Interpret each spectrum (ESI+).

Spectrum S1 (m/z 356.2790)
strong (>30%): 161.096 [C11H13O+] 249.185 177.091 [C11H13O2+] 176.119 [C12H16O+•]
medium (5-30%): 118.077 [C9H10+•] 73.047 160.124 250.188
weak (<5%): 123.044 [C7H7O2+] 175.111 [C12H15O+] 159.080 246.048 191.004 237.959 133.101
Annotation: [M+NH4]+ of C20H34O4; best candidate, uncertain: 1,4-bis(2-tert-butylperoxypropan-2-yl)benzene, CC(C)(C)OOC(C)(C)c1ccc(C(C)(C)OOC(C)(C)C)cc1. Confidence 0.57. It comes off at 129 s.
Ranked candidates for C20H34O4 [M+NH4]+: 1,4-bis(2-tert-butylperoxypropan-2-yl)benzene, CC(C)(C)OOC(C)(C)c1ccc(C(C)(C)OOC(C)(C)C)cc1 (0.57); not listed (0.43)

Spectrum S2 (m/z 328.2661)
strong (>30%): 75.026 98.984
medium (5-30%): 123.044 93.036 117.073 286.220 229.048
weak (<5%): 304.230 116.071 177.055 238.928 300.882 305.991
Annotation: Precursor loses C3H6 to 286.220. Fragments with one fitting formula: 123.044 C7H7O2+. No formula scored well. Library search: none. It comes off at 125 s.

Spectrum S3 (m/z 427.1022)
strong (>30%): 144.081 287.054 [C15H11O6+] 123.044 [C7H7O2+]
medium (5-30%): 288.057 241.050 [C14H9O4+] 132.972 174.886
Annotation: Composition C22H19O9+; not identified further. A better scan would help confirm this. Confidence 0.93. It comes off at 133 s.

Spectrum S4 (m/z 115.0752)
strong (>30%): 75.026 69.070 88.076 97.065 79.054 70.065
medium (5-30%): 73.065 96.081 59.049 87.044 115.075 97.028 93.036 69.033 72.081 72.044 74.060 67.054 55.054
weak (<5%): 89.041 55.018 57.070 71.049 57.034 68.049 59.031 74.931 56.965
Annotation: Precursor loses H2O to 97.065, 2 H2O to 79.054, C2H2O to 73.065, CH2O2 to 69.070. Fragments with one fitting formula: 97.065 C6H9O+, 87.044 C4H7O2+, 74.060 C3H8NO+, 73.065 C4H9O+, 72.044 C3H6NO+, 70.065 C4H8N+, 69.070 C5H9+, 69.033 C4H5O+, 67.054 C5H7+, 59.049 C3H7O+, 55.054 C4H7+. Often a marker: 70.065 (proline immonium); isomers are possible. No formula scored well. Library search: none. It comes off at 124 s.

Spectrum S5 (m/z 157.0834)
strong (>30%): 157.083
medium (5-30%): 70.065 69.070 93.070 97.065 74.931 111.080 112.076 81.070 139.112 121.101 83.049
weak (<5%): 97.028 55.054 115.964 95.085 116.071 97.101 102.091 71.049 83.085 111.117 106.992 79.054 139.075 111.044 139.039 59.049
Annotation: Fragments with one fitting formula: 116.071 C5H10NO2+, 112.076 C6H10NO+, 111.044 C6H7O2+, 97.028 C5H5O2+, 83.049 C5H7O+, 59.049 C3H7O+. No formula scored well. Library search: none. It comes off at 128 s.

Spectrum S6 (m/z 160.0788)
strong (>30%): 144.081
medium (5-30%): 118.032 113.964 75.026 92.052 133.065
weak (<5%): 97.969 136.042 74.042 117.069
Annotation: Precursor loses C3H6 to 118.032. No formula scored well. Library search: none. It comes off at 133 s.

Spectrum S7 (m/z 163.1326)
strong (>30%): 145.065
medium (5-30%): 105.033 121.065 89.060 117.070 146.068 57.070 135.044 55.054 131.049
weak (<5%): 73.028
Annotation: C8H19O3+; most likely C8H18O3 as [M+H]+. No structure assigned. Much of the strong signal is not assigned to this ion. It comes off at 128 s.

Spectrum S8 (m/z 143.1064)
strong (>30%): 84.959 97.101 [C7H13+] 55.054 [C4H7+]
medium (5-30%): 83.085 [C6H11+] 71.049 [C4H7O+] 97.065 [C6H9O+] 125.096 [C8H13O+] 107.085 [C8H11+] 69.070 [C5H9+] 143.107 [precursor] 81.070 [C6H9+] 125.023 60.044 59.049 [C3H7O+] 98.060 85.064 [C5H9O+] 79.054 [C6H7+] 83.049 [C5H7O+] 125.059 97.028 98.096 69.033 [C4H5O+]
weak (<5%): 117.070 84.044 73.064 67.054 55.018 126.054
Annotation: C8H15O2+; most likely C8H14O2 as [M+H]+. No structure assigned. Confidence 0.89. It comes off at 129 s.

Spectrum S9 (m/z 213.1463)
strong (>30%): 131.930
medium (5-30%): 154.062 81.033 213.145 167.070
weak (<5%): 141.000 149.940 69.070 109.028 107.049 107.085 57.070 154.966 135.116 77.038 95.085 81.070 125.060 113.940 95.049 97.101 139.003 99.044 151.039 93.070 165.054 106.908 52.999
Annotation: Composition C10H22NaO3+; not identified further. Another ion of the same compound would help confirm this. Much of the strong signal is not assigned to this ion. It comes off at 125 s.

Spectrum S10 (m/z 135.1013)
strong (>30%): 73.065 [C4H9O+ from *CCOCC]
medium (5-30%): 59.049 [C3H7O+] 89.060 [C4H9O2+]
weak (<5%): 74.068 118.032 117.091
Annotation: [M+H]+ of C6H14O3, probably 2-(2-Ethoxyethoxy)ethanol, CCOCCOCCO. Class: Organooxygen compounds. Confidence 0.80. It comes off at 127 s.
Ranked candidates for C6H14O3 [M+H]+: 2-(2-Ethoxyethoxy)ethanol, CCOCCOCCO (0.80); not listed (0.20)

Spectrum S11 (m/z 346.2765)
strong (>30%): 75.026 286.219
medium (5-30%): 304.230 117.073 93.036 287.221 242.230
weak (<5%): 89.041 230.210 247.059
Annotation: Precursor loses C3H6 to 304.230. Candidate ion formulas, none certain: C19H40NO2S+ (score 0.64, explains 76%). If right, neutral C19H39NO2S, [M+H]+. Assuming C19H40NO2S+: peaks explained: 304.230 C16H34NO2S+, 286.219 C16H32NOS+, 117.073 C6H13S+, 93.036 C3H9OS+, 89.041 C4H9S+, 75.026 C3H7S+. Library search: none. It comes off at 130 s.

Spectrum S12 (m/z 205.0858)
strong (>30%): 149.023 [C8H5O3+]
medium (5-30%): 163.940 145.929 57.070 [C4H9+]
weak (<5%): 87.044 [C4H7O2+] 163.075 128.950 205.085 [precursor]
Annotation: [M+H-H2O]+ of C12H14O4; probably Monobutyl phthalate, CCCCOC(=O)c1ccccc1C(=O)O or a near isomer. Confidence 0.81. It comes off at 134 s.
Ranked candidates for C12H14O4 [M+H-H2O]+: Monobutyl phthalate, CCCCOC(=O)c1ccccc1C(=O)O (0.32); not listed (0.68)

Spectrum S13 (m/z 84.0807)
strong (>30%): 84.081 [precursor]
medium (5-30%): 55.054 [C4H7+] 56.050 [C3H6N+] 57.034 61.982
Annotation: C5H10N+; most likely C5H9N as [M+H]+. No structure assigned. Confidence 0.89. It comes off at 127 s.
Ranked candidates for C5H9N [M+H]+: 2-methyl-1-azabicyclo[1.1.1]pentane, CC1C2CN1C2 (0.37); 1,2,3,6-Tetrahydropyridine, C1=CCNCC1 (0.17); 2-Methylbutyronitrile, CCC(C)C#N (0.09); not listed (0.37)

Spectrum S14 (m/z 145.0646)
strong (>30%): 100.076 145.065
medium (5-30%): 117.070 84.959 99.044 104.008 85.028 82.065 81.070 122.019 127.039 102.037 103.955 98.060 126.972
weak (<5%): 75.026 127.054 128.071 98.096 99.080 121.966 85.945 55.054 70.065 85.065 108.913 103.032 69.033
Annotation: Best ion formula, uncertain: C10H9O+. A better scan would help confirm this. It comes off at 127 s.

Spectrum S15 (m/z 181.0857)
strong (>30%): 181.086 [precursor] 151.075 [C9H11O2+]
medium (5-30%): 105.034 [C7H5O+] 139.923 136.052
weak (<5%): 79.054 [C6H7+] 123.044 [C7H7O2+] 123.080 [C8H11O+] 111.968 93.070 [C7H9+] 135.043 121.101 152.079 149.060 153.090 95.085 81.033 163.038 121.064 117.016 135.117 95.049 89.059 148.046 107.085 77.022 67.054
Annotation: C10H13O3+; most likely C10H12O3 as [M+H]+. No structure assigned. Confidence 0.83. It comes off at 127 s.

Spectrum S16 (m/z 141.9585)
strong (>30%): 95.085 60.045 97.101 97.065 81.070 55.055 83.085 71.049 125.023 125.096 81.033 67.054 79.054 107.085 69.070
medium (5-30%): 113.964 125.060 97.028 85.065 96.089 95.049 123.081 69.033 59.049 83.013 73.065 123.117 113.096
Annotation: Reads as iron adduct ion (FeC3H4NO2+). A better scan would help confirm this. Confidence 0.95. It comes off at 132 s.

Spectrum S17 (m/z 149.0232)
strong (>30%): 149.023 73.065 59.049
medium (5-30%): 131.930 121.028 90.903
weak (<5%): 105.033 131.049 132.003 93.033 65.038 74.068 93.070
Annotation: Composition C8H5O3+; not identified further. Possibly formed in the source. It comes off at 129 s.

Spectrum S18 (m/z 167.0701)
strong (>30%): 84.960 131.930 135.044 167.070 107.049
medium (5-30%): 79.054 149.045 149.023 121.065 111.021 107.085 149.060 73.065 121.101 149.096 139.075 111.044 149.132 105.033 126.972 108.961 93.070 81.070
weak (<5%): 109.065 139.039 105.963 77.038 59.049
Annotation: C9H11O3+; most likely C9H10O3 as [M+H]+. No structure assigned. Much of the strong signal is not assigned to this ion. It comes off at 133 s.

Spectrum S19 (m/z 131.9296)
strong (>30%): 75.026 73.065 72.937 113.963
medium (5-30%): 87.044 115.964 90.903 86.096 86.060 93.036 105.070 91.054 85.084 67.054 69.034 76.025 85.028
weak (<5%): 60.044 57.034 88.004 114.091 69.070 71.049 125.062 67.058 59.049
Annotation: Reads as inorganic or metal-containing ion. A better scan would help confirm this. Confidence 0.78. It comes off at 126 s.

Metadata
Listed for the study as a whole: Aspergillaceae sp., Meruliaceae sp.
Mass spectrometer: Q Exactive Plus
Sample: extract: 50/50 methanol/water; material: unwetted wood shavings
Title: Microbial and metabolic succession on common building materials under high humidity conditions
Keywords: metabolomics, built environment, wood
